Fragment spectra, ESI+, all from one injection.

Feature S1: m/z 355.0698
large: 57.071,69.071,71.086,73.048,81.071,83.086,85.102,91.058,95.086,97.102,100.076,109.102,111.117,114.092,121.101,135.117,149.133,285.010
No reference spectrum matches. No formula scored well. By mass alone: 149.133 C11H17+, 135.117 C10H15+, 121.101 C9H13+, 114.092 C6H12NO+, 111.117 C8H15+, 109.102 C8H13+, 100.076 C5H10NO+, 97.102 C7H13+, 95.086 C7H11+, 85.102 C6H13+, 83.086 C6H11+, 81.071 C6H9+, 71.086 C5H11+, 69.071 C5H9+. RT 21.8 min.

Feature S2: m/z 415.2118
large: 57.071,59.050,71.086,87.045,89.060,119.086,120.089,135.081,231.054,313.204,331.215
small: 57.034,85.102,107.086,125.000,133.086,149.023,249.064
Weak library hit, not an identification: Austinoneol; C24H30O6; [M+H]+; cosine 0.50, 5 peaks. No formula scored well. By mass alone: 133.086 C6H13O3+, 119.086 C9H11+, 107.086 C8H11+, 89.060 C4H9O2+, 87.045 C4H7O2+, 85.102 C6H13+, 71.086 C5H11+, 59.050 C3H7O+, 57.034 C3H5O+. Possible markers: 89.060 (polyethylene glycol unit). RT 21.8 min.

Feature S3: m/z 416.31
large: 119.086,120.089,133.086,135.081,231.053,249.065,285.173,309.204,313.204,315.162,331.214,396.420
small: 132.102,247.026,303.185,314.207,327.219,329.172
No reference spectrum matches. No formula scored well. By mass alone: 135.081 C9H11O+, 133.086 C6H13O3+, 132.102 C6H14NO2+, 119.086 C9H11+. RT 21.7 min.

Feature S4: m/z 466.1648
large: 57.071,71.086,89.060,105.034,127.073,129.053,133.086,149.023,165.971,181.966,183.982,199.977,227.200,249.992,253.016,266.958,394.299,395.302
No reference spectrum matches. No formula scored well. By mass alone: 89.060 C4H9O2+, 71.086 C5H11+, 57.071 C4H9+. Possible markers: 89.060 (polyethylene glycol unit). RT 21.8 min.

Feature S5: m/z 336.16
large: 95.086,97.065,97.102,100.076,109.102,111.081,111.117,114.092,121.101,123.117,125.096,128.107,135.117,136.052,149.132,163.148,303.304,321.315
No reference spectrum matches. No formula scored well. By mass alone: 149.132 C11H17+, 135.117 C10H15+, 128.107 C7H14NO+, 125.096 C8H13O+, 123.117 C9H15+, 121.101 C9H13+, 114.092 C6H12NO+, 111.117 C8H15+, 111.081 C7H11O+, 109.102 C8H13+, 100.076 C5H10NO+, 97.102 C7H13+, 97.065 C6H9O+, 95.086 C7H11+. RT 21.8 min.

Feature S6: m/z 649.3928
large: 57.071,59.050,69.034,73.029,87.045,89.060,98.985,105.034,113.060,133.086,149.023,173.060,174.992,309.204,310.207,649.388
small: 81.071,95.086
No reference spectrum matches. No formula scored well. By mass alone: 113.060 C6H9O2+, 95.086 C7H11+, 89.060 C4H9O2+, 87.045 C4H7O2+, 81.071 C6H9+, 73.029 C3H5O2+, 69.034 C4H5O+, 59.050 C3H7O+, 57.071 C4H9+. Possible markers: 89.060 (polyethylene glycol unit). RT 21.8 min.

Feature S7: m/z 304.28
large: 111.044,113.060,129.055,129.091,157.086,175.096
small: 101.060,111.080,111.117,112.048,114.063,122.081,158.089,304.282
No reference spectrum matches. No formula scored well. By mass alone: 101.060 C5H9O2+. RT 21.8 min.

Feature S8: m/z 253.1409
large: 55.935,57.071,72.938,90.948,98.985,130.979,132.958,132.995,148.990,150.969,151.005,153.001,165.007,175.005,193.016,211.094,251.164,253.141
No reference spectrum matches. No formula scored well. By mass alone: 57.071 C4H9+. RT 21.7 min.

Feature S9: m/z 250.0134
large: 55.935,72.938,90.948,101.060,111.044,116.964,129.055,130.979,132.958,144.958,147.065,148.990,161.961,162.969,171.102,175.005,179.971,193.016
Probably not a sample metabolite as such: iron adduct ion, FeC8H10N4O2+. Estimated probability 0.82. RT 21.7 min.

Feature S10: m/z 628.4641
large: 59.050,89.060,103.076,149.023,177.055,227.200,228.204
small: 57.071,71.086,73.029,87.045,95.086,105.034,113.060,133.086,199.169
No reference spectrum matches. No formula scored well. By mass alone: 113.060 C6H9O2+, 103.076 C5H11O2+, 89.060 C4H9O2+, 71.086 C5H11+, 59.050 C3H7O+. RT 21.8 min.

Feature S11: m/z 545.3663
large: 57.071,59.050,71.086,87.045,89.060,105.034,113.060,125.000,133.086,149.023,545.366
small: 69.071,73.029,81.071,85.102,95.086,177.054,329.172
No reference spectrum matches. No formula scored well. By mass alone: 113.060 C6H9O2+, 95.086 C7H11+, 89.060 C4H9O2+, 87.045 C4H7O2+, 85.102 C6H13+, 81.071 C6H9+, 73.029 C3H5O2+, 71.086 C5H11+, 69.071 C5H9+, 59.050 C3H7O+, 57.071 C4H9+. Possible markers: 89.060 (polyethylene glycol unit). RT 21.8 min.

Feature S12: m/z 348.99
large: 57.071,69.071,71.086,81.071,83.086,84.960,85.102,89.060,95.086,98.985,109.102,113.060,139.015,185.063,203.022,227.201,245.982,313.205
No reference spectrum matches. No formula scored well. By mass alone: 113.060 C6H9O2+, 109.102 C8H13+, 95.086 C7H11+, 89.060 C4H9O2+, 85.102 C6H13+, 83.086 C6H11+, 81.071 C6H9+, 71.086 C5H11+, 69.071 C5H9+. Possible markers: 89.060 (polyethylene glycol unit). RT 21.8 min.

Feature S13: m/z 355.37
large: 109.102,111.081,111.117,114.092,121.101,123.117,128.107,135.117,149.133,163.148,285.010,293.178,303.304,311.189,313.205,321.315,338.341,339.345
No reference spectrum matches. No formula scored well. By mass alone: 149.133 C11H17+, 135.117 C10H15+, 128.107 C7H14NO+, 123.117 C9H15+, 121.101 C9H13+, 114.092 C6H12NO+, 111.117 C8H15+, 111.081 C7H11O+, 109.102 C8H13+. RT 21.8 min.

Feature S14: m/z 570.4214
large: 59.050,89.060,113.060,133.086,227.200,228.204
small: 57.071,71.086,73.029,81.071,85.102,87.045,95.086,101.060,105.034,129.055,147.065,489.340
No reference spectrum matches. No formula scored well. By mass alone: 133.086 C6H13O3+, 129.055 C6H9O3+, 113.060 C6H9O2+, 101.060 C5H9O2+, 95.086 C7H11+, 89.060 C4H9O2+, 87.045 C4H7O2+, 85.102 C6H13+, 71.086 C5H11+, 59.050 C3H7O+, 57.071 C4H9+. Possible markers: 89.060 (polyethylene glycol unit). RT 21.7 min.

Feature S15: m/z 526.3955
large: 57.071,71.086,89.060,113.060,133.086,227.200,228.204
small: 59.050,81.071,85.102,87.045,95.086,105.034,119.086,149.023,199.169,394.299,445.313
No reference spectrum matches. No formula scored well. By mass alone: 133.086 C6H13O3+, 113.060 C6H9O2+, 89.060 C4H9O2+, 87.045 C4H7O2+, 85.102 C6H13+, 71.086 C5H11+, 59.050 C3H7O+, 57.071 C4H9+. Possible markers: 89.060 (polyethylene glycol unit). RT 21.7 min.

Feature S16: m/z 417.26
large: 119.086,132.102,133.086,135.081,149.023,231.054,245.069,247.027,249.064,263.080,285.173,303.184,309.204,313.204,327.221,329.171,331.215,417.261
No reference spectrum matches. No formula scored well. By mass alone: 133.086 C6H13O3+, 119.086 C9H11+. Possible markers: 133.086 (polyethylene glycol unit). RT 21.8 min.

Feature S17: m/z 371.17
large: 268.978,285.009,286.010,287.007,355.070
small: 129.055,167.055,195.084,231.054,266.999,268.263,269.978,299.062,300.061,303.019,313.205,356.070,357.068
Likely siloxane background ion. Estimated probability 0.95. RT 21.7 min.

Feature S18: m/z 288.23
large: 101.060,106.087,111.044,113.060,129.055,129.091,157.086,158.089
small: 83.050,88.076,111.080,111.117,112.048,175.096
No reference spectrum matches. No formula scored well. By mass alone: 129.091 C7H13O2+, 129.055 C6H9O3+, 113.060 C6H9O2+, 106.087 C4H12NO2+, 101.060 C5H9O2+, 83.050 C5H7O+. RT 21.8 min.

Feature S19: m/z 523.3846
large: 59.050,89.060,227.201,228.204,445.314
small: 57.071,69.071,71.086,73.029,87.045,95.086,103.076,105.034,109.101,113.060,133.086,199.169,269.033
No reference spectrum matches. No formula scored well. By mass alone: 113.060 C6H9O2+, 103.076 C5H11O2+, 89.060 C4H9O2+. RT 21.8 min.

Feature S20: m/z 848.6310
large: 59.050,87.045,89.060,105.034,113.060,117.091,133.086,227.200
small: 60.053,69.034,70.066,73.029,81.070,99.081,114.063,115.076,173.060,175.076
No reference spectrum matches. No formula scored well. By mass alone: 133.086 C6H13O3+, 117.091 C6H13O2+, 115.076 C6H11O2+, 113.060 C6H9O2+, 89.060 C4H9O2+, 87.045 C4H7O2+, 73.029 C3H5O2+, 69.034 C4H5O+, 59.050 C3H7O+. Possible markers: 89.060 (polyethylene glycol unit). RT 21.7 min.

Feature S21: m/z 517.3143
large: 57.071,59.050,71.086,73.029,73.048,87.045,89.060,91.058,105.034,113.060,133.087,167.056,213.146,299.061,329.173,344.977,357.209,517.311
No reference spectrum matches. No formula scored well. By mass alone: 133.087 C6H13O3+, 113.060 C6H9O2+, 89.060 C4H9O2+, 87.045 C4H7O2+, 73.029 C3H5O2+, 71.086 C5H11+, 59.050 C3H7O+. Possible markers: 133.087 (polyethylene glycol unit), 89.060 (polyethylene glycol unit). RT 21.8 min.

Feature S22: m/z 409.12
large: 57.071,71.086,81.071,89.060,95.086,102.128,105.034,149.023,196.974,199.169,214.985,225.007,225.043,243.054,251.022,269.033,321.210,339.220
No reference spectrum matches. No formula scored well. By mass alone: 102.128 C6H16N+, 95.086 C7H11+, 89.060 C4H9O2+, 81.071 C6H9+, 71.086 C5H11+, 57.071 C4H9+. Possible markers: 89.060 (polyethylene glycol unit). RT 21.7 min.

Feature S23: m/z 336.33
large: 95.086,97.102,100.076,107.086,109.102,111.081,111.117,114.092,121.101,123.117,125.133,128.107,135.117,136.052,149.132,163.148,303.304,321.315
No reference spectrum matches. No formula scored well. By mass alone: 135.117 C10H15+, 128.107 C7H14NO+, 125.133 C9H17+, 123.117 C9H15+, 121.101 C9H13+, 114.092 C6H12NO+, 111.117 C8H15+, 111.081 C7H11O+, 109.102 C8H13+, 107.086 C8H11+, 100.076 C5H10NO+, 97.102 C7H13+, 95.086 C7H11+. RT 21.9 min.

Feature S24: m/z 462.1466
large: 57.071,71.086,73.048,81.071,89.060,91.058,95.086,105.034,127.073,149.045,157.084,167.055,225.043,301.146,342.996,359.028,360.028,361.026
Likely siloxane background ion. Estimated probability 0.95. RT 21.7 min.

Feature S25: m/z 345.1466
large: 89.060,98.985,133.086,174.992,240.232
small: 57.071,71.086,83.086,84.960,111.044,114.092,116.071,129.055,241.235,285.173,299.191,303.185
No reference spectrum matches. No formula scored well. By mass alone: 114.092 C6H12NO+, 89.060 C4H9O2+, 71.086 C5H11+. Possible markers: 89.060 (polyethylene glycol unit). RT 21.8 min.

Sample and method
Sample origin: Theonella swinhoei
Instrument: Q Exactive
Preparation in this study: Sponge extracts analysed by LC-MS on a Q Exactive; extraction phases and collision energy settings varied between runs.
Title: Theonella swinhoei (white chemotype)
Accession: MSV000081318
